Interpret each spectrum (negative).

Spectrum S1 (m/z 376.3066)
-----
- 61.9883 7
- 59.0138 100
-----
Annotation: Tentative composition C20H42NO5-. Collision energy 27.5.
Peak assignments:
59.0138 C2H3O2-

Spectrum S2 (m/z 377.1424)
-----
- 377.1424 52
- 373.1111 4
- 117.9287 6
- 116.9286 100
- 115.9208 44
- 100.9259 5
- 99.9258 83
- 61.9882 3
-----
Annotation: Probably not a sample metabolite as such: iron adduct ion, FeC16H32NO3Cl-. Collision energy 27.5.

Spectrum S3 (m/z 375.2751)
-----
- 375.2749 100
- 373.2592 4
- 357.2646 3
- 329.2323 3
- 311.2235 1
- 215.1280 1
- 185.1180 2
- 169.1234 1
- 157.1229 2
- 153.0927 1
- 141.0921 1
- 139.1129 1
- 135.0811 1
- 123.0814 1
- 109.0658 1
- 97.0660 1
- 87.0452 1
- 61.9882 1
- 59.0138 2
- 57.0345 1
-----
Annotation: Ion formula C20H39O6-; adduct and structure open. Collision energy 27.5.
Peak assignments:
57.0345 C3H5O-
59.0138 C2H3O2-
87.0452 C4H7O2-
97.0660 C6H9O-
109.0658 C7H9O-
123.0814 C8H11O-
135.0811 C9H11O-
139.1129 C9H15O-
141.0921 C8H13O2-
153.0927 C9H13O2-
157.1229 C9H17O2-
169.1234 C10H17O2-
185.1180 C10H17O3-
311.2235 C18H31O4- (C2H8O2 lost)
375.2749 C20H39O6- precursor

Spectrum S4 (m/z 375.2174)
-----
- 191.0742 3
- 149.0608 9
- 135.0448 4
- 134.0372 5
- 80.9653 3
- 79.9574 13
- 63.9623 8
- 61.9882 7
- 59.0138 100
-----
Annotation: Likely formula C22H32O5 ([M-H]-, ion C22H31O5-). Collision energy 27.5.
Peak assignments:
59.0138 C2H3O2-
149.0608 C9H9O2-

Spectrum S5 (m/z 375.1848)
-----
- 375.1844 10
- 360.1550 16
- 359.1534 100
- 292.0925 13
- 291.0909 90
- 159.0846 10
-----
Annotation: Candidate ion formulas, none certain: C20H28N2O3P- (score 0.35, explains 53%); C21H28ClN2O2- (score 0.13, explains 53%). Collision energy 27.5.

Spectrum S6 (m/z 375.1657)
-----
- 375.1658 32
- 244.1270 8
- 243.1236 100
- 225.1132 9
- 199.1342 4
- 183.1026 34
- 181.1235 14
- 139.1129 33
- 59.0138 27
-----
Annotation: Likely formula C17H28O9 ([M-H]-, ion C17H27O9-). Collision energy 27.5.
Peak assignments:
59.0138 C2H3O2-
139.1129 C9H15O-
181.1235 C11H17O2-
183.1026 C10H15O3-
199.1342 C11H19O3-
225.1132 C12H17O4-
375.1658 C17H27O9- precursor
Possible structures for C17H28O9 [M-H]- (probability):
CC(CC=CCC(C)C(O)CC(=O)O)C(=O)OC1OCC(O)C(O)C1O (in silico) 0.15
none of these 0.85

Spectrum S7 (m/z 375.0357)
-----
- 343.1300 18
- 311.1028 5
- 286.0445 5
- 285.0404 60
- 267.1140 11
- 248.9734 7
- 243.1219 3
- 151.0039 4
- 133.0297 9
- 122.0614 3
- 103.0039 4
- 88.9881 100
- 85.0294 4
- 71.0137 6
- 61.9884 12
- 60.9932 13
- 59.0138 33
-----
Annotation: Tentative composition C17H11O10-. Collision energy 27.5.
Peak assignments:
59.0138 C2H3O2-
60.9932 CHO3-
71.0137 C3H3O2-
88.9881 C2HO4-
133.0297 C8H5O2-

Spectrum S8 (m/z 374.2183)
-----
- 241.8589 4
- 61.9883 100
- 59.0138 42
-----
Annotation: Tentative composition C18H32NO7-. Collision energy 27.5.
Peak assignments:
59.0138 C2H3O2-

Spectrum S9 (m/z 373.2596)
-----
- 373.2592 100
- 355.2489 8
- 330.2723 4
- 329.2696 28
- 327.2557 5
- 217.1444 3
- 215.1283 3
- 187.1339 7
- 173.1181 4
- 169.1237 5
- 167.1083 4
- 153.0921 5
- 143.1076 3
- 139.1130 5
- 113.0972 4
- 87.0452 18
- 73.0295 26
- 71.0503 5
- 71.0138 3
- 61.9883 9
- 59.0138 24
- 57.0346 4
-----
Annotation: Ion formula C20H37O6-; adduct and structure open. Collision energy 27.5.
Peak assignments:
57.0346 C3H5O-
59.0138 C2H3O2-
71.0138 C3H3O2-
71.0503 C4H7O-
73.0295 C3H5O2-
87.0452 C4H7O2-
113.0972 C7H13O-
139.1130 C9H15O-
143.1076 C8H15O2-
153.0921 C9H13O2-
167.1083 C10H15O2-
169.1237 C10H17O2-
173.1181 C9H17O3-
187.1339 C10H19O3-
217.1444 C11H21O4-
327.2557 C19H35O4- (CH2O2 lost)
373.2592 C20H37O6- precursor

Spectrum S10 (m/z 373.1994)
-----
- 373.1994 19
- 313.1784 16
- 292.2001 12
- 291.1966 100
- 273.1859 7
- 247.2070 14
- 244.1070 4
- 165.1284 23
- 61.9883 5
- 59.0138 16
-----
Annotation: Losses from the precursor: C2H4O2 to 313.1784. Low-mass fragments fit 59.0138 C2H3O2-. Collision energy 27.5.

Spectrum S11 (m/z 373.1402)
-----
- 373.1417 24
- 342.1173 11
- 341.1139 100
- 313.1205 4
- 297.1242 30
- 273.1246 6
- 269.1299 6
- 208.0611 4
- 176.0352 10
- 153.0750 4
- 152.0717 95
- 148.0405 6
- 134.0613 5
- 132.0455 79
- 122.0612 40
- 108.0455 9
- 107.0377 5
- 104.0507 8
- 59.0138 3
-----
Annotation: Likely formula C19H22N2O6 ([M-H]-, ion C19H21N2O6-). Collision energy 27.5.
Peak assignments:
104.0507 C7H6N-
108.0455 C6H6NO-
122.0612 C7H8NO-
132.0455 C8H6NO-
134.0613 C8H8NO-
148.0405 C8H6NO2-
152.0717 C8H10NO2-
176.0352 C9H6NO3-
269.1299 C16H17N2O2-
273.1246 C15H17N2O3-
313.1205 C17H17N2O4- (C2H4O2 lost)
373.1417 C19H21N2O6- precursor

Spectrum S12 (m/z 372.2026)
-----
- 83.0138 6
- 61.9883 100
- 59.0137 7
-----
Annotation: Candidate ion formulas, none certain: C18H30NO7- (score 0.85, explains 87%). If C18H30NO7-: assigned ions: 83.0138 C4H3O2-, 59.0137 C2H3O2-. Collision energy 27.5.

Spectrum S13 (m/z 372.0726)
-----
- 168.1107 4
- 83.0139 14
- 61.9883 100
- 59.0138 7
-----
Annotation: Low-mass fragments fit 83.0139 C4H3O2-, 59.0138 C2H3O2-. Collision energy 27.5.

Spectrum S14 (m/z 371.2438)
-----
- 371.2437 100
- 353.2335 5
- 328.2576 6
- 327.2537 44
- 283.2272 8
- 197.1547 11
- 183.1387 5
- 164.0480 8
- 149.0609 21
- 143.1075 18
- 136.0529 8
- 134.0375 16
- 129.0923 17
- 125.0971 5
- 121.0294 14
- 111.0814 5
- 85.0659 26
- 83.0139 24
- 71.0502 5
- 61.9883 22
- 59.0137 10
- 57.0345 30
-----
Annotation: Ion formula C20H35O6-; adduct and structure open. Collision energy 27.5.
Peak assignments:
57.0345 C3H5O-
59.0137 C2H3O2-
71.0502 C4H7O-
83.0139 C4H3O2-
85.0659 C5H9O-
111.0814 C7H11O-
121.0294 C7H5O2-
125.0971 C8H13O-
129.0923 C7H13O2-
134.0375 C8H6O2-•
136.0529 C8H8O2-•
143.1075 C8H15O2-
149.0609 C9H9O2-
164.0480 C9H8O3-•
183.1387 C11H19O2-
197.1547 C12H21O2-
353.2335 C20H33O5- (H2O lost)
371.2437 C20H35O6- precursor

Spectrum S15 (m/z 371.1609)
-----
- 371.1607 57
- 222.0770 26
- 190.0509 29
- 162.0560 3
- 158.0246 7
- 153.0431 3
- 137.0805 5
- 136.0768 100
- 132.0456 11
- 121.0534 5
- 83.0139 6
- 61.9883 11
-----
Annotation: Tentative composition C20H23N2O5-. Collision energy 27.5.
Peak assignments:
83.0139 C4H3O2-
132.0456 C8H6NO-
136.0768 C8H10NO-
190.0509 C10H8NO3-
222.0770 C11H12NO4-
371.1607 C20H23N2O5- precursor

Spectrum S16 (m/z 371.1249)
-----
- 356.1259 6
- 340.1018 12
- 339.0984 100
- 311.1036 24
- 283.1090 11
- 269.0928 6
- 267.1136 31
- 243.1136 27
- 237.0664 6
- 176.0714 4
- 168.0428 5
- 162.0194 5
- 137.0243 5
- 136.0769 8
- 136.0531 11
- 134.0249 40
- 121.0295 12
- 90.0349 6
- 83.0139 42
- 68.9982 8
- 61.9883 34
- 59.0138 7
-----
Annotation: Tentative composition C19H19N2O6-. Collision energy 27.5.

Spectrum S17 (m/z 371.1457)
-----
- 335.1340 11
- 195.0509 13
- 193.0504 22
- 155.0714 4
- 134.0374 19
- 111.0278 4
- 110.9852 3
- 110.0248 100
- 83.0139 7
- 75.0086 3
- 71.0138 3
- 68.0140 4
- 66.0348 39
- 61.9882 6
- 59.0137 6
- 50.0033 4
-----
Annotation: Low-mass fragments fit 110.0248 C5H4NO2-, 83.0139 C4H3O2-, 66.0348 C4H4N-, 59.0137 C2H3O2-. Collision energy 27.5.

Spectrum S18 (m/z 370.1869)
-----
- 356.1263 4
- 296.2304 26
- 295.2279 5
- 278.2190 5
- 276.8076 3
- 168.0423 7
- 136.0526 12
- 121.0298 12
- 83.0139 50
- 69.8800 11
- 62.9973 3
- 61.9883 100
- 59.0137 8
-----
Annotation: Candidate ion formulas, none certain: C18H28NO7- (score 0.76, explains 49%). If C18H28NO7-: assigned ions: 121.0298 C7H5O2-, 83.0139 C4H3O2-, 59.0137 C2H3O2-. Collision energy 27.5.

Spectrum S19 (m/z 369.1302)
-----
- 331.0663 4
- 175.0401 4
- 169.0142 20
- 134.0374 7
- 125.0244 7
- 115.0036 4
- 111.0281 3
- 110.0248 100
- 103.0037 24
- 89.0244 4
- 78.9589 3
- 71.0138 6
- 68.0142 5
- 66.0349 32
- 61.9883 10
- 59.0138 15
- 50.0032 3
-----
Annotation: Tentative composition C16H21N2O8-. Collision energy 27.5.
Peak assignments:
59.0138 C2H3O2-
66.0349 C4H4N-
68.0142 C3H2NO-
71.0138 C3H3O2-
103.0037 C3H3O4-
110.0248 C5H4NO2-
125.0244 C6H5O3-
169.0142 C7H5O5-

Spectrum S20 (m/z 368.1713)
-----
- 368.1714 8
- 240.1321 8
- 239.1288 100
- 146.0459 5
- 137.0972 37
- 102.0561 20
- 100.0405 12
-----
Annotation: Tentative composition C18H26NO7-. Collision energy 27.5.
Peak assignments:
100.0405 C4H6NO2-
102.0561 C4H8NO2-
137.0972 C9H13O-
146.0459 C5H8NO4-
239.1288 C13H19O4-
368.1714 C18H26NO7- precursor

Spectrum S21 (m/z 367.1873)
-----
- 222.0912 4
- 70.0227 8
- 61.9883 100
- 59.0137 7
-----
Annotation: Low-mass fragments fit 59.0137 C2H3O2-. Candidate ion formulas, none certain: C18H27N2O6- (score 0.52, explains 64%). Collision energy 27.5.

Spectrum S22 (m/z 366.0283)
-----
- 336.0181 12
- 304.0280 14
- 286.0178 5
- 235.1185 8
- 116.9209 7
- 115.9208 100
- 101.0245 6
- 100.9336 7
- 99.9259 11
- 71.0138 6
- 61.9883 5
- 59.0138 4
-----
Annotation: Losses from the precursor: CH2O to 336.0181. Low-mass fragments fit 101.0245 C4H5O3-, 71.0138 C3H3O2-. Collision energy 27.5.

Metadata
Species named by the depositors: Sedum alfredii
Mass spectrometer: Q Exactive
Title: Reference metabolome of Sedum alfredii, several tissues, redundant spectra removed
